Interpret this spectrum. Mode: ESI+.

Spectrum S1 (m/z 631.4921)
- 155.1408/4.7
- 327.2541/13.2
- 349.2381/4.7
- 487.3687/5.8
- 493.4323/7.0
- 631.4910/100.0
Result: Best ion formula, uncertain: C37H68NaO6+. Observed at 743 s.
Peak formulas, by exact mass: m/z 327.2541 C19H35O4+ | m/z 349.2381 C21H33O4+ | m/z 631.4910 precursor

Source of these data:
Source given for the study: food fermentation metagenome
Acquired on: maXis
Preparation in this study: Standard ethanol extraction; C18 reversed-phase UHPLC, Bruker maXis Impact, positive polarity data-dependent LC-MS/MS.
Sample: extract: ethanol; method: maXis Impact, C18 RP-UHPLC, positive mode LC-MS/MS
Title: GFOP - Food - Plate4 fermented
